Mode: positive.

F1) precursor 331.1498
155.1178;999 "C8H15N2O+ (loss of C6H8O6)"
285.1226;175
331.1503;169 "C14H23N2O7+ precursor"
286.1078;32
268.0966;26
155.0700;26
155.0824;25
155.0543;25
314.1044;19
154.0495;18
226.0848;18
70.0652;18
86.0962;16
201.0543;14
Assignment: Best ion formula, uncertain: C14H23N2O7+. This ion alone may not settle the call. Eluted at 7.6 min.

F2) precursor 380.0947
204.0632;999 "C9H11NNaO3+ (loss of C6H8O6)"
380.0942;291 "C15H19NNaO9+ precursor"
204.1019;206 "C12H14NO2+ (loss of C3H5NaO7)"
156.0766;46
199.0210;30
222.0730;18
110.0715;18
290.0339;17
204.0428;13
186.1494;13
92.0784;11
Assignment: Likely formula C15H19NO9 ([M+Na]+, ion C15H19NNaO9+). Likely class: Organooxygen compounds. Eluted at 7.6 min.
Ranked candidates for C15H19NO9 [M+Na]+: COc1cc(NC(C)=O)ccc1OC1OC(C(=O)O)C(O)C(O)C1O 0.11; 2-methoxyacetaminophen glucuronide, COc1cc(OC2OC(C(=O)O)C(O)C(O)C2O)ccc1NC(C)=O 0.05; CC(=O)Nc1cc(O)c(C)cc1OC1OC(C(=O)O)C(O)C(O)C1O 0.04; none of these 0.80

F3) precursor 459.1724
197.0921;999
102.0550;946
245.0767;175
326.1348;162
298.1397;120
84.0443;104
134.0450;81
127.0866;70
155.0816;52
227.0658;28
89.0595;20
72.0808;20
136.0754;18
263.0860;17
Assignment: By mass alone: 155.0816 C7H11N2O2+, 127.0866 C6H11N2O+, 102.0550 C4H8NO2+, 84.0443 C4H6NO+. Formula candidates: C18H27N4O10+ (87% of fragment height). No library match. Eluted at 7.7 min.

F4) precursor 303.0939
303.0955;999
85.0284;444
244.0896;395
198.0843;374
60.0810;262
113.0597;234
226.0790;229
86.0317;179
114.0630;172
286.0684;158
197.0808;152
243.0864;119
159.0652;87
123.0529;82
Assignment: Mass differences fit NH3 to 286.0684. By mass alone: 159.0652 C7H11O4+, 113.0597 C6H9O2+, 85.0284 C4H5O2+, 60.0810 C3H10N+. Often a marker: 85.0284 (the acylcarnitine marker); isomers are possible. Formula candidates: C8H20N2O8P+ (79% of fragment height). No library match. Eluted at 7.7 min.

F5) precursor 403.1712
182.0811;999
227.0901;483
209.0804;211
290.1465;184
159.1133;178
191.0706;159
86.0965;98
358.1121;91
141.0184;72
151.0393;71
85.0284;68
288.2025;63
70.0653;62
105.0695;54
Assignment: By mass alone: 159.1133 C7H15N2O2+, 141.0184 C6H5O4+, 105.0695 C8H9+, 86.0965 C5H12N+, 85.0284 C4H5O2+, 70.0653 C4H8N+. No confident formula. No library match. Eluted at 7.6 min.

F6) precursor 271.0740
182.0270;999 "C8H8NO2S+ (loss of C3H7NO2)"
140.0164;586 "C6H6NOS+ (loss of C5H9NO3)"
208.0426;438 "C10H10NO2S+ (loss of CH5NO2)"
271.0755;142 "C11H15N2O4S+ precursor"
225.0691;85 "C10H13N2O2S+ (loss of CH2O2)"
254.0477;78 "C11H12NO4S+ (loss of NH3)"
166.0321;40 "C8H8NOS+ (loss of C3H7NO3)"
131.1181;27
142.0486;22
189.1022;20
235.1081;19
225.1049;19
253.1188;17
229.0645;14
Assignment: Tentatively 3-(Cystein-S-yl)paracetamol, CC(=O)Nc1ccc(O)c(SCC(N)C(=O)O)c1 (C11H14N2O4S, [M+H]+). Likely class: Carboxylic acids and derivatives. Eluted at 7.5 min.
Ranked candidates for C11H14N2O4S [M+H]+: 3-(Cystein-S-yl)paracetamol, CC(=O)Nc1ccc(O)c(SCC(N)C(=O)O)c1 0.63; none of these 0.37

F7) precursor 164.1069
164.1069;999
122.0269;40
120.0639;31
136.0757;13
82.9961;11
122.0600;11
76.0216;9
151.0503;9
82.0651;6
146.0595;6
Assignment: Best ion formula, uncertain: C10H14NO+. Eluted at 7.6 min.

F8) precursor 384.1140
252.0725;999 "C9H10N5O4+ (loss of C5H8O4)"
147.0440;427 "C9H7O2+"
384.1148;223 "C14H18N5O8+ precursor"
208.0969;57 "C11H14NO3+ (loss of C3H4N4O5)"
234.0621;38
323.0754;27
206.0669;23
136.0615;18
162.0767;15
132.0114;15
208.1314;13
Assignment: Tentatively S-N6-succinyladenosine, O=C(O)CC(Nc1ncnc2c1ncn2C1OC(CO)C(O)C1O)C(=O)O (C14H17N5O8, [M+H]+). Eluted at 7.6 min.
Ranked candidates for C14H17N5O8 [M+H]+: S-N6-succinyladenosine, O=C(O)CC(Nc1ncnc2c1ncn2C1OC(CO)C(O)C1O)C(=O)O 0.62; none of these 0.38

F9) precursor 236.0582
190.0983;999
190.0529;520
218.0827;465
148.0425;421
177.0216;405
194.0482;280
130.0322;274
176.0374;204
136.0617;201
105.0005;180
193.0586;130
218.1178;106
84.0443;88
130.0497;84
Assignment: Mass differences fit C2H2O to 194.0482, CH2O2 to 190.0529, C2H4O2 to 176.0374. By mass alone: 136.0617 C5H6N5+, 130.0497 C5H8NO3+, 84.0443 C4H6NO+. Often a marker: 136.0617 (protonated adenine); isomers are possible. No confident formula. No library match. Eluted at 7.5 min.

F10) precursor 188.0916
188.0913;999 "C8H14NO4+ precursor"
142.0861;670 "C7H12NO2+ (loss of CH2O2)"
142.0321;428
170.1173;427
170.0813;352 "C8H12NO3+ (loss of H2O)"
70.0653;292 "C4H8N+ (loss of C4H6O4)"
116.0705;227 "C5H10NO2+ (loss of C3H4O2)"
76.0394;212 "C2H6NO2+ (loss of C6H8O2)"
152.0711;209 "C8H10NO2+ (loss of 2 H2O)"
71.0493;187 "C4H7O+ (loss of C4H7NO3)"
84.0445;169 "C4H6NO+ (loss of C4H8O3)"
124.0758;166 "C7H10NO+ (loss of CH2O2 + H2O)"
146.0603;154
114.0173;137
Assignment: Likely formula C8H13NO4 ([M+H]+, ion C8H14NO4+). Eluted at 7.6 min.

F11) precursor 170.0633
170.0637;999 "C8H12NOS+ precursor"
60.0446;326 "C2H6NO+ (loss of C6H6S)"
111.0263;249 "C6H7S+ (loss of C2H5NO)"
95.0127;180
124.0393;86
152.1433;45
146.9615;20
128.9507;19
124.0757;19 "C7H10NO+ (loss of CH2S)"
128.0707;14
152.0707;13
152.0344;10
57.0337;9
84.0554;8
Assignment: Likely formula C8H11NOS ([M+H]+, ion C8H12NOS+). Eluted at 7.7 min.

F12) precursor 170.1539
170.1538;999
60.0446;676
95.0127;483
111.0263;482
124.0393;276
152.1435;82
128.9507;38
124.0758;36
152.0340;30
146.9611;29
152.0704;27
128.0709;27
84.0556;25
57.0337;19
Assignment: Likely formula C10H19NO ([M+H]+, ion C10H20NO+). Eluted at 7.7 min.

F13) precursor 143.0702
97.0648;999 "C6H9O+ (loss of CH2O2)"
125.0598;536 "C7H9O2+ (loss of H2O)"
143.0704;330 "C7H11O3+ precursor"
125.0233;309
120.0237;266
81.0699;182 "C6H9+ (loss of CH2O3)"
55.0545;174 "C4H7+ (loss of C3H4O3)"
79.0542;168 "C6H7+ (loss of CH2O2 + H2O)"
101.0791;113
83.0492;100 "C5H7O+ (loss of C2H4O2)"
55.0182;97 "C3H3O+ (loss of C4H8O2)"
97.0284;96 "C5H5O2+ (loss of C2H6O)"
101.0233;92 "C4H5O3+ (loss of C3H6)"
69.0699;90 "C5H9+ (loss of C2H2O3)"
Assignment: Likely formula C7H10O3 ([M+H]+, ion C7H11O3+). Eluted at 7.5 min.

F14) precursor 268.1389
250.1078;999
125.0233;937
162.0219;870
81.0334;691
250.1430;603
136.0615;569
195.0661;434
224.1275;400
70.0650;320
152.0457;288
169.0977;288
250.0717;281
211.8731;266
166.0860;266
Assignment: By mass alone: 169.0977 C8H13N2O2+, 152.0457 C6H6N3O2+, 136.0615 C5H6N5+, 70.0650 C4H8N+. Often a marker: 136.0615 (protonated adenine), 70.0650 (proline immonium); isomers are possible. No confident formula. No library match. Eluted at 7.7 min.

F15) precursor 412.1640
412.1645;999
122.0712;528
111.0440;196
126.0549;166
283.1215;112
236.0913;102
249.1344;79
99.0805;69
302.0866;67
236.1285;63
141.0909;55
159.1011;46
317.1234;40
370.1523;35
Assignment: Mass differences fit C5H7NO3 to 283.1215. By mass alone: 159.1011 C8H15O3+, 141.0909 C8H13O2+, 126.0549 C6H8NO2+, 122.0712 C6H8N3+, 111.0440 C6H7O2+, 99.0805 C6H11O+. Formula candidates: C17H26N5O5S+ (88% of fragment height). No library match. Eluted at 7.5 min.

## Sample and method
Sample origin: Homo sapiens
Treatment: smokers
Method: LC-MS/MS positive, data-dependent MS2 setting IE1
Material: urine
Title: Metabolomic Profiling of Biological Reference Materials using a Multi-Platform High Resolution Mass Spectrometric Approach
